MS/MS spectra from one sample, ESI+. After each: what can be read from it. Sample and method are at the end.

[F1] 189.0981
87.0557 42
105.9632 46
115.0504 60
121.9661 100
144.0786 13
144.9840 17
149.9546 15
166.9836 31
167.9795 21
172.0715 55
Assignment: Mass differences fit NH3 to 172.0715. Small ions: 172.0715 C6H10N3O3+, 115.0504 C4H7N2O2+, 87.0557 C3H7N2O+. Formula: undetermined. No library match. It comes off at 0.8 min.

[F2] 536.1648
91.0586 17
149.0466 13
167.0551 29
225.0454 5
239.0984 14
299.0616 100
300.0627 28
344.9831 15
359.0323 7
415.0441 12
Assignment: Reads as siloxane background ion. (p = 0.95). It comes off at 1.1 min.

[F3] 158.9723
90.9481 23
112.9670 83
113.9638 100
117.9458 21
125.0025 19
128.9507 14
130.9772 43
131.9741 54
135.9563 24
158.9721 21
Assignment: Reads as inorganic or metal-containing ion. (p = 0.80). It comes off at 0.7 min.

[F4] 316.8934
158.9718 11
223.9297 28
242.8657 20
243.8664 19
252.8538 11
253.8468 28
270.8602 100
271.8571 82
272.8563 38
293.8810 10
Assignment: Reads as inorganic or metal-containing ion. (p = 0.65). It comes off at 0.5 min.

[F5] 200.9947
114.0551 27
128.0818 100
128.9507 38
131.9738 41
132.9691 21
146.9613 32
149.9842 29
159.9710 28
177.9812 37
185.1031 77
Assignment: Reads as inorganic or metal-containing ion. (p = 0.80). It comes off at 0.8 min.

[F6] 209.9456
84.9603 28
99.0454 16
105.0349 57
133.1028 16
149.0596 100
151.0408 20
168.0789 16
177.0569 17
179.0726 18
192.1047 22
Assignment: Formula: undetermined. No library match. It comes off at 1.9 min.

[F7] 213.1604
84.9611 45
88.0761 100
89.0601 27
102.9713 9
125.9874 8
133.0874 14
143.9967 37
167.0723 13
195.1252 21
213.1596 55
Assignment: Small ions: 89.0601 C4H9O2+, 88.0761 C4H10NO+. Possible markers: 89.0601 (polyethylene glycol unit). Formula: undetermined. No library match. It comes off at 1.2 min.

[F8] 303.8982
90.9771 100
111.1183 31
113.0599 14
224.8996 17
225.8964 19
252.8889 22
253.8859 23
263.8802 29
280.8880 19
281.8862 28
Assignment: Reads as inorganic or metal-containing ion. (p = 0.65). It comes off at 0.8 min.

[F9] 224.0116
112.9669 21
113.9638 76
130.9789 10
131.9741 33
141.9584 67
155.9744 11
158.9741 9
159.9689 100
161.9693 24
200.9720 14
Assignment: Reads as inorganic or metal-containing ion. (p = 0.80). It comes off at 0.6 min.

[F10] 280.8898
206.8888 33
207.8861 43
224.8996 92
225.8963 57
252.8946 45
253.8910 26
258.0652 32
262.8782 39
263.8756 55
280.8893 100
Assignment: Reads as inorganic or metal-containing ion. (p = 0.65). It comes off at 0.5 min.

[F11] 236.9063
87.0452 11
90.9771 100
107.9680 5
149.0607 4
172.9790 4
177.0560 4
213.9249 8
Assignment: Reads as inorganic or metal-containing ion. (p = 0.80). It comes off at 1.5 min.

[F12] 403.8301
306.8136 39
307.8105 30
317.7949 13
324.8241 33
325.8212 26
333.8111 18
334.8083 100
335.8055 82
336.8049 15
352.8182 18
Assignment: Reads as inorganic or metal-containing ion. (p = 0.65). It comes off at 0.5 min.

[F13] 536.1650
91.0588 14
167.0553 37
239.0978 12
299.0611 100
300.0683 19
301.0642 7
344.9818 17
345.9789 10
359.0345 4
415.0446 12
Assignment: Reads as siloxane background ion. (p = 0.95). It comes off at 1.7 min.

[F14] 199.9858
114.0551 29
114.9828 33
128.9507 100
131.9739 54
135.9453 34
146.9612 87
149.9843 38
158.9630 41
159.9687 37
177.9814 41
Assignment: Reads as inorganic or metal-containing ion. (p = 0.80). It comes off at 0.8 min.

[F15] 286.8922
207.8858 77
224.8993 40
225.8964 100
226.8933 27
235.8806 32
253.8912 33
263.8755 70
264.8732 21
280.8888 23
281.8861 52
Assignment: Reads as inorganic or metal-containing ion. (p = 0.80). It comes off at 0.5 min.

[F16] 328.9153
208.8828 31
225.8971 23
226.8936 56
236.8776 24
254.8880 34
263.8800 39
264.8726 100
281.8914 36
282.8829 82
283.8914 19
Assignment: Reads as inorganic or metal-containing ion. (p = 0.80). It comes off at 0.6 min.

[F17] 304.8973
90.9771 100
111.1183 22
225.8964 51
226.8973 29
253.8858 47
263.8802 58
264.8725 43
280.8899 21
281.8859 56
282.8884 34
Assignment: Reads as inorganic or metal-containing ion. (p = 0.80). It comes off at 0.7 min.

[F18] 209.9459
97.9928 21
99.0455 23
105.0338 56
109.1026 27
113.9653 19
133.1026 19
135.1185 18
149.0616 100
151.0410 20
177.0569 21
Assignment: Formula: undetermined. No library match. It comes off at 0.6 min.

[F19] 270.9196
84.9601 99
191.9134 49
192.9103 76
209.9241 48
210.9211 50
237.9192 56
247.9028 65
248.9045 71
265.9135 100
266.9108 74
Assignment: Reads as inorganic or metal-containing ion. (p = 0.65). It comes off at 0.5 min.

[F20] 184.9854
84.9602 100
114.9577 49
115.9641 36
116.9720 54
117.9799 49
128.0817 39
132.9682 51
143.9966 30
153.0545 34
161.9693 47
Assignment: Reads as inorganic or metal-containing ion. (p = 0.65). It comes off at 0.7 min.

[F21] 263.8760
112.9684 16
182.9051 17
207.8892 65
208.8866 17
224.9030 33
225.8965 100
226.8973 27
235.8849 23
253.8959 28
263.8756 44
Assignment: Reads as inorganic or metal-containing ion. (p = 0.80). It comes off at 0.5 min.

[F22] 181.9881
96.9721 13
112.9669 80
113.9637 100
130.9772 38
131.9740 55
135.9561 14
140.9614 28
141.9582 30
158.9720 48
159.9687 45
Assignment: Reads as inorganic or metal-containing ion. (p = 0.80). It comes off at 0.7 min.

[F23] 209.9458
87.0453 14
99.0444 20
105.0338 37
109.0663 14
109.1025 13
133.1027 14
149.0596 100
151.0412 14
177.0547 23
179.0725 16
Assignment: Formula: undetermined. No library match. It comes off at 1.0 min.

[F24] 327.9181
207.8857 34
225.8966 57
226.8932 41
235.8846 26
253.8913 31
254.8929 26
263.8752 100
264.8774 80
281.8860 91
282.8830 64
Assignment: Reads as inorganic or metal-containing ion. (p = 0.80). It comes off at 0.6 min.

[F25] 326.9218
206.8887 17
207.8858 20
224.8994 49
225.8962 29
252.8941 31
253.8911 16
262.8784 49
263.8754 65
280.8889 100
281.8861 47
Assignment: Reads as inorganic or metal-containing ion. (p = 0.80). It comes off at 0.5 min.

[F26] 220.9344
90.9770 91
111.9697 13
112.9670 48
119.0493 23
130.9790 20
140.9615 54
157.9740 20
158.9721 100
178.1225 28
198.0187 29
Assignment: Reads as inorganic or metal-containing ion. (p = 0.80). It comes off at 0.7 min.

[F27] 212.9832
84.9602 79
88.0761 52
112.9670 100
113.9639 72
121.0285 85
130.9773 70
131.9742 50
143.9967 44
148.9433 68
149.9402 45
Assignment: Formula: undetermined. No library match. It comes off at 0.5 min.

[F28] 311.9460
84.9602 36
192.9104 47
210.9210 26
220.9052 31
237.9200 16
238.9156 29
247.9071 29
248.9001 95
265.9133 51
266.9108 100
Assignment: Reads as inorganic or metal-containing ion. (p = 0.80). It comes off at 0.5 min.

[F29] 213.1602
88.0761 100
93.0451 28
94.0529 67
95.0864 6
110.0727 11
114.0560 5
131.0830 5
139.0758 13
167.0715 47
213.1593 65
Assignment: Best ion formula, uncertain: C11H21N2O2+. This spectrum alone may not be enough to confirm it. (p = 0.60). It comes off at 0.0 min.
Structure candidates for C11H20N2O2 [M+H]+, most likely first: N-cyclohexylmorpholine-4-carboxamide, O=C(NC1CCCCC1)N1CCOCC1: 27%; something else: 73%

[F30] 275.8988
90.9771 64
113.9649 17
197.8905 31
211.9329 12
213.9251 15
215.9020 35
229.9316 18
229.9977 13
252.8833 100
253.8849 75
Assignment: Reads as inorganic or metal-containing ion. (p = 0.65). It comes off at 0.7 min.

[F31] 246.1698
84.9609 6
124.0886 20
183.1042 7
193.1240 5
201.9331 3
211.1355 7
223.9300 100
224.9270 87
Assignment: Best ion formula, uncertain: C12H24NO4+. Much of the strong signal is not assigned to this ion. It comes off at 0.7 min.

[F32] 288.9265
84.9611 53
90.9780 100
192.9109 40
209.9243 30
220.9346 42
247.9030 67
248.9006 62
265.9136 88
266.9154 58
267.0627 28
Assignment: Reads as inorganic or metal-containing ion. (p = 0.65). It comes off at 0.8 min.

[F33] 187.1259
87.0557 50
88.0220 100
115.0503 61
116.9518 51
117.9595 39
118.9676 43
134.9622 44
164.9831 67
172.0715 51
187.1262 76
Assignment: Best ion formula, uncertain: C9H19N2S+. This spectrum alone may not be enough to confirm it. Much of the strong signal is not assigned to this ion. It comes off at 0.9 min.

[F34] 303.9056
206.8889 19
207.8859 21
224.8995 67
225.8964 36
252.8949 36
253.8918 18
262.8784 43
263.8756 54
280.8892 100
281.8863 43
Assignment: Reads as inorganic or metal-containing ion. (p = 0.65). It comes off at 0.5 min.

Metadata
Instrument: Orbitrap (Q-Exactive)
Study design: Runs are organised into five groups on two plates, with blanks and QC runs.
Run type: blank
